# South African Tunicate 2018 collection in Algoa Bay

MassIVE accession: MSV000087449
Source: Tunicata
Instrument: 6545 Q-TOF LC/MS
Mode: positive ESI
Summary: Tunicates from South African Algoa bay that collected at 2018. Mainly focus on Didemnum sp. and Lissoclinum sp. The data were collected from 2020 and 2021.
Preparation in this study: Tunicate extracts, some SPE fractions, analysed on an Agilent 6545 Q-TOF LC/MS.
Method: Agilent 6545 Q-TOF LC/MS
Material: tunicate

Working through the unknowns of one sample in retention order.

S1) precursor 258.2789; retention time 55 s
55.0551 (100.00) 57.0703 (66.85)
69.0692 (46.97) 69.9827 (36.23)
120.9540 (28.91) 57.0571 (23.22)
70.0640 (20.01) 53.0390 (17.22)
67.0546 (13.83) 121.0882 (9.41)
Tentative composition C16H36NO+. A better scan would help confirm this.

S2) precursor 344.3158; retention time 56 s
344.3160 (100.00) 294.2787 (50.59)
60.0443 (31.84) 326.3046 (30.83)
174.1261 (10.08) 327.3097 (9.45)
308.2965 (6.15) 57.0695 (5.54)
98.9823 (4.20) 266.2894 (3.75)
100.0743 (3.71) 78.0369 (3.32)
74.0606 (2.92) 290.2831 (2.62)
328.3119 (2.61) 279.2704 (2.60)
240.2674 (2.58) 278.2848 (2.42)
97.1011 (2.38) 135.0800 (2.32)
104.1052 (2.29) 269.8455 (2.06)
Tentatively the lipid Cer 20:0;O2 (C20H41NO3, [M+H]+). Confidence 0.58.
Assigned peaks: 344.3160: precursor; 326.3046: C20H40NO2+ (loss of H2O); 294.2787: C19H36NO+ (loss of CH6O2); 290.2831: C20H36N+ (loss of 3 H2O); 278.2848: C19H36N+ (loss of CH6O3); 240.2674: C16H34N+ (loss of C4H8O3); 135.0800: C9H11O+; 97.1011: C7H13+; 74.0606: C3H8NO+; 60.0443: C2H6NO+; 57.0695: C4H9+

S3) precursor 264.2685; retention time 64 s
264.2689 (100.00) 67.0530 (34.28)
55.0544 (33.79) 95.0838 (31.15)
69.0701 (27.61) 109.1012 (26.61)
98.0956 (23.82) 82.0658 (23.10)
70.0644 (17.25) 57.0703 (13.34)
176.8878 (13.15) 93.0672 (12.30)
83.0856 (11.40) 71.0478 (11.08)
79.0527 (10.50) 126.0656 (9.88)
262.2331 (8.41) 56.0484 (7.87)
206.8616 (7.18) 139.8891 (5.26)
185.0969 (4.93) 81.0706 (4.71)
Ion formula C18H34N+; adduct and structure open. Another ion of the same compound would help confirm this. Confidence 0.95.
Assigned peaks: 264.2689: precursor; 109.1012: C8H13+ (loss of C10H21N); 98.0956: C6H12N+ (loss of C12H22); 83.0856: C6H11+ (loss of C12H23N); 82.0658: C5H8N+ (loss of C13H26); 81.0706: C6H9+ (loss of C12H25N); 70.0644: C4H8N+ (loss of C14H26); 69.0701: C5H9+ (loss of C13H25N); 57.0703: C4H9+; 56.0484: C3H6N+; 55.0544: C4H7+

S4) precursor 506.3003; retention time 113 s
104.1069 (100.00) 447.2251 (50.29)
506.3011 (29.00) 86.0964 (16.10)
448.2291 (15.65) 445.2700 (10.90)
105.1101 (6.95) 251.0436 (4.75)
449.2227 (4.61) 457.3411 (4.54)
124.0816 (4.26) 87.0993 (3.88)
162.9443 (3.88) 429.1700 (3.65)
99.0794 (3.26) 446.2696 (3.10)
Tentative composition C23H50KNO6P+. Likely class: Glycerophospholipids. Confidence 0.51.
Assigned peaks: 506.3011: precursor; 447.2251: C20H41KO6P+ (loss of C3H9N); 251.0436: C7H17KO5P+; 104.1069: C5H14NO+; 86.0964: C5H12N+

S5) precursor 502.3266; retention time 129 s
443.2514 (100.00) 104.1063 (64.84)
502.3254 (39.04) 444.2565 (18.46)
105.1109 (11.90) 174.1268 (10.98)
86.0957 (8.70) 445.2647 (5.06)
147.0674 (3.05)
C24H50NNaO6P+; most likely C24H50NO6P as [M+Na]+. No structure assigned. Likely class: Glycerophospholipids. Confidence 0.97.
Assigned peaks: 502.3254: precursor; 443.2514: C21H41NaO6P+ (loss of C3H9N); 174.1268: C12H16N+; 104.1063: C5H14NO+; 86.0957: C5H12N+

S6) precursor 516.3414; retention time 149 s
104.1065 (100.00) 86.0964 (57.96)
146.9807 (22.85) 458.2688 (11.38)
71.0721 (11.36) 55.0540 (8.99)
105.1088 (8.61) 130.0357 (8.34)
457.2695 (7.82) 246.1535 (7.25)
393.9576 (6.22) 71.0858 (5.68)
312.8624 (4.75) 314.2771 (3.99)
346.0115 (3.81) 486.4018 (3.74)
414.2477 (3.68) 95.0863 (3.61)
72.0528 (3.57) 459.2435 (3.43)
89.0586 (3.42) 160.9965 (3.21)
Tentatively the lipid LPC O-17:1 (C25H52NO6P, [M+Na]+). Confidence 0.58.
Assigned peaks: 457.2695: C22H43NaO6P+ (loss of C3H9N); 146.9807: C2H5NaO4P+; 104.1065: C5H14NO+; 86.0964: C5H12N+; 71.0858: C5H11+; 55.0540: C4H7+

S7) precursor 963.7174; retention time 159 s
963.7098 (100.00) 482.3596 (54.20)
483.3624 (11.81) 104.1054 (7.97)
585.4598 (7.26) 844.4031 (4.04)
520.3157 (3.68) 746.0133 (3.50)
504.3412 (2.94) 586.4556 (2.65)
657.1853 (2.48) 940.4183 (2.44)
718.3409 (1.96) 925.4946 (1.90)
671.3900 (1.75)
Probably LPC O-16:0, C24H52NO6P, as [2M+H]+. Another ion of the same compound would help confirm this. Confidence 0.72.
Assigned peaks: 963.7098: precursor; 585.4598: C29H66N2O7P+; 504.3412: C26H51NO6P+

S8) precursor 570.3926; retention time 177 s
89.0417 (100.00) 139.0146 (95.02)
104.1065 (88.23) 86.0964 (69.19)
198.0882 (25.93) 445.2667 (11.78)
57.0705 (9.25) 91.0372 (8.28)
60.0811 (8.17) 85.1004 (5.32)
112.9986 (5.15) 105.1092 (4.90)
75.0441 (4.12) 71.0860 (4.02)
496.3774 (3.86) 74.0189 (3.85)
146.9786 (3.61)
Small ions: 104.1065 C5H14NO+, 86.0964 C5H12N+, 85.1004 C6H13+, 60.0811 C3H10N+, 57.0705 C4H9+. No confident formula. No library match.

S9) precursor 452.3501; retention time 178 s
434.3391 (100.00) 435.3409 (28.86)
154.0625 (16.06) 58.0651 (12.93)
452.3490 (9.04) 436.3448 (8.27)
Neutral losses: H2O to 434.3391. Ranked ion formulas (unconfirmed): C25H46N3O4+ 0.66; C23H51NO5P+ 0.16; C28H47NNaO2+ 0.09. Top candidate: [M+H]+ of C25H45N3O4. If C25H46N3O4+: assigned ions: 434.3391 C25H44N3O3+, 58.0651 C3H8N+. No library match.

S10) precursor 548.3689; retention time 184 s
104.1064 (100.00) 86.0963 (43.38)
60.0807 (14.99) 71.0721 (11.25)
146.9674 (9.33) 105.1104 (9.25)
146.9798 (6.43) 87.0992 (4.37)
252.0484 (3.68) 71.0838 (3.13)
Small ions: 104.1064 C5H14NO+, 86.0963 C5H12N+, 60.0807 C3H10N+. Ranked ion formulas (unconfirmed): C30H50N3O6+ 0.10. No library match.

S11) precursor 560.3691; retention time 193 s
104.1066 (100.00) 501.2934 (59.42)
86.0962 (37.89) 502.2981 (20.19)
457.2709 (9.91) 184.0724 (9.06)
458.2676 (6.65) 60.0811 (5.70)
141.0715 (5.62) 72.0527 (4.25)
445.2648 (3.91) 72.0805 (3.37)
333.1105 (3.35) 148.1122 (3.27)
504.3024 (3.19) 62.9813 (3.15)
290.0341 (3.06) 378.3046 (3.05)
Probably LPC 19:0, C27H56NO7P, as [M+Na]+. Confidence 0.84.
Assigned peaks: 501.2934: C24H47NaO7P+ (loss of C3H9N); 104.1066: C5H14NO+; 86.0962: C5H12N+; 60.0811: C3H10N+

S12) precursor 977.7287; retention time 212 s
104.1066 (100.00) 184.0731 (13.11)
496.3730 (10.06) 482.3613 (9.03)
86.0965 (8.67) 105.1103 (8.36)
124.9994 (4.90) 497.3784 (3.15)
Small ions: 104.1066 C5H14NO+, 86.0965 C5H12N+. No confident formula. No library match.

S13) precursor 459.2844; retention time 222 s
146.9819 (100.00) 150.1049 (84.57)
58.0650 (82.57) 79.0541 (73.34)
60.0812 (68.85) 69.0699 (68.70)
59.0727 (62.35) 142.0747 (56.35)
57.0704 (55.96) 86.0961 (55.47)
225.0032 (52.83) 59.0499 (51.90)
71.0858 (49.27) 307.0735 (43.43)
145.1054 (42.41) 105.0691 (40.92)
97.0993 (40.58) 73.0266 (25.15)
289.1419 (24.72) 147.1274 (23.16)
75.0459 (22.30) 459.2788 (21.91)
Small ions: 105.0691 C8H9+, 86.0961 C5H12N+, 79.0541 C6H7+, 71.0858 C5H11+, 69.0699 C5H9+, 60.0812 C3H10N+, 59.0499 C3H7O+, 58.0650 C3H8N+, 57.0704 C4H9+. No confident formula. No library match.

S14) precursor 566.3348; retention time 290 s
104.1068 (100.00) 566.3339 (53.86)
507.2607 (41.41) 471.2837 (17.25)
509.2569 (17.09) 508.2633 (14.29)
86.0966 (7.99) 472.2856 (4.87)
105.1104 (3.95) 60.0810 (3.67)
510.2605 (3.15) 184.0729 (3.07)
Neutral losses: C3H9N to 507.2607. Small ions: 104.1068 C5H14NO+, 86.0966 C5H12N+. No confident formula. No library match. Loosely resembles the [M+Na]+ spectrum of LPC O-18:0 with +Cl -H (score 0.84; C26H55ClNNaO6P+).

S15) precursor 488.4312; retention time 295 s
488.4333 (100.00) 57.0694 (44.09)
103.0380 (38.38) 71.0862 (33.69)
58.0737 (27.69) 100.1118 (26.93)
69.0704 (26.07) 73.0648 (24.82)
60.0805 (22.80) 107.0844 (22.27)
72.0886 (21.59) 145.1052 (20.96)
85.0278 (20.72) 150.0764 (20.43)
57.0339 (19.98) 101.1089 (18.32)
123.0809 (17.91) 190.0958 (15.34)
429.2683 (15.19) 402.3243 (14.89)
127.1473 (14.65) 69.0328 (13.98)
Ranked ion formulas (unconfirmed): C28H58NO5+ 0.62. If C28H58NO5+: assigned ions: 150.0764 C5H12NO4+, 127.1473 C9H19+, 123.0809 C8H11O+, 107.0844 C8H11+, 103.0380 C4H7O3+, 85.0278 C4H5O2+, 73.0648 C4H9O+, 71.0862 C5H11+, 69.0704 C5H9+, 69.0328 C4H5O+, 57.0694 C4H9+, 57.0339 C3H5O+. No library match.
